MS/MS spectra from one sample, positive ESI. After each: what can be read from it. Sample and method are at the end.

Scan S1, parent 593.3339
164.0710  49 C9H10NO2+; 211.1236  65 C14H15N2+; 225.1394  47 C15H17N2+; 285.1608  136 C17H21N2O2+; 343.1664  999 C19H23N2O4+; 344.1728  761 C19H24N2O4+•; 345.1766  142; 468.2505  118 C26H34N3O5+; 469.2567  86; 591.3185  452; 593.3344  848 precursor
Identity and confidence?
C33H45N4O6+; most likely C33H44N4O6 as [M+H]+. No structure assigned. Estimated probability 0.86. tR 3.5 min.
Possible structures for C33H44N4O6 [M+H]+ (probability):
- CCC1=C(C)C(=O)NC1CC1=NC(=Cc2[nH]c(CC3NC(=O)C(CC)C3C)c(C)c2CCC(=O)O)C(CCC(=O)O)=C1C (in silico) (0.12)
- CCC=C(C)C(Cc1[nH]c(C=C2N=C(CC3NC(=O)C(C)=C3CC)C(C)=C2CCC(=O)O)c(CCC(=O)O)c1C)NC=O (0.04)
- other (0.84)

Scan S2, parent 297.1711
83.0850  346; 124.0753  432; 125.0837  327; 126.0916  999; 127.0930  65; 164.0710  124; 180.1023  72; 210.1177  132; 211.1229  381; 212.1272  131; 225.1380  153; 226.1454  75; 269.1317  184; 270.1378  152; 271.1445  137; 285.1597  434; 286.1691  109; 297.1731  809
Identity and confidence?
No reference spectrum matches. No confident formula. Low-mass fragments fit 126.0916 C7H12NO+, 124.0753 C7H10NO+. tR 3.5 min.

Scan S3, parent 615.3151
89.0593  260; 133.0854  172; 148.0686  73; 188.1062  86; 190.0773  57 C15H10+•; 202.0815  114; 221.1383  118; 325.1510  166 C14H21N4O5+; 344.1719  133 C17H25N2NaO4+•; 365.1456  268 C16H21N4O6+; 366.1545  189; 490.2257  141; 491.2427  208 C30H35O6+; 492.2435  109; 571.3314  64; 593.3321  106; 613.3041  326; 615.3148  999 precursor
Annotation?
Best ion formula, uncertain: C33H44N4NaO6+. Estimated probability 0.62. tR 3.5 min.
Possible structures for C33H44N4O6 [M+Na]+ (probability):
- Urobilinogen, CCC1=C(C)C(Cc2[nH]c(Cc3[nH]c(CC4NC(=O)C(C)=C4CC)c(C)c3CCC(=O)O)c(CCC(=O)O)c2C)NC1=O (0.46)
- other (0.54)

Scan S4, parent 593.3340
164.0711  43 C9H10NO2+; 211.1235  75 C14H15N2+; 225.1394  44 C15H17N2+; 271.1446  45 C16H19N2O2+; 285.1604  163 C17H21N2O2+; 343.1661  999 C19H23N2O4+; 344.1729  922 C19H24N2O4+•; 345.1762  182; 468.2500  152 C26H34N3O5+; 469.2560  114 C26H35N3O5+•; 591.3184  314; 593.3343  923 precursor
What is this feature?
C33H45N4O6+; most likely C33H44N4O6 as [M+H]+. No structure assigned. Estimated probability 0.86. tR 3.5 min.
Possible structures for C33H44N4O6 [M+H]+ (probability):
- CCC1=C(C)C(=O)NC1CC1=NC(=Cc2[nH]c(CC3NC(=O)C(CC)C3C)c(C)c2CCC(=O)O)C(CCC(=O)O)=C1C (in silico) (0.12)
- CCC=C(C)C(Cc1[nH]c(C=C2N=C(CC3NC(=O)C(C)=C3CC)C(C)=C2CCC(=O)O)c(CCC(=O)O)c1C)NC=O (0.04)
- other (0.84)

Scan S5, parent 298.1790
83.0850  427 C6H11+; 107.0496  151 C7H7O+; 110.0592  104 C6H8NO+; 123.0429  77; 124.0763  402 C7H10NO+; 125.0827  291; 126.0907  999 C7H12NO+; 127.0930  67; 133.0639  126 C9H9O+; 166.0887  137; 211.0733  131; 211.1257  187; 225.1386  138; 269.1275  101; 281.1504  80; 285.1603  111; 286.1670  116; 298.1794  161 precursor
Identity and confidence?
Best ion formula, uncertain: C19H24NO2+. A better scan would help confirm this. Estimated probability 0.70. tR 3.5 min.

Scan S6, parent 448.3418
161.1361  52; 255.2151  52; 430.3326  999 C27H44NO3+ loss of H2O; 431.3341  285; 432.3372  55; 448.3455  377 precursor
What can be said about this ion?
Ion formula C27H46NO4+; adduct and structure open. A better scan would help confirm this. Estimated probability 0.98. tR 3.4 min.

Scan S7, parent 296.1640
83.0846  287 C6H11+; 110.0595  137 C6H8NO+; 124.0753  678 C7H10NO+; 125.0832  525; 126.0906  999 C7H12NO+; 133.0653  229 C9H9O+; 196.0986  80; 209.1099  86; 211.1223  245; 212.1302  185; 225.1360  169; 269.1312  121; 270.1334  74; 271.1407  134; 283.1476  109; 285.1562  301; 294.1750  77; 296.1654  327 precursor
Best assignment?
Best ion formula, uncertain: C19H22NO2+. A better scan would help confirm this. Estimated probability 0.77. tR 3.5 min.

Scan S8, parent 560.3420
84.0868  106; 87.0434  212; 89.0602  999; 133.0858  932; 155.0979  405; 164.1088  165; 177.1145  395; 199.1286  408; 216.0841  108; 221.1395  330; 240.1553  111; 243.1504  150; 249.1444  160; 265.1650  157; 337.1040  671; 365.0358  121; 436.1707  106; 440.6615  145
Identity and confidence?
Best ion formula, uncertain: C28H50NO10+. A better scan would help confirm this. tR 3.4 min.

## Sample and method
Organism or sample type: Homo sapiens
Mass spectrometer: maXis
Preparation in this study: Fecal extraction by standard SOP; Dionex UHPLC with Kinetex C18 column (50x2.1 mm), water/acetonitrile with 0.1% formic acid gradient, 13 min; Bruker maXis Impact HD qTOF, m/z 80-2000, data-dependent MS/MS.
Material: feces
Title: Danone fermentation study
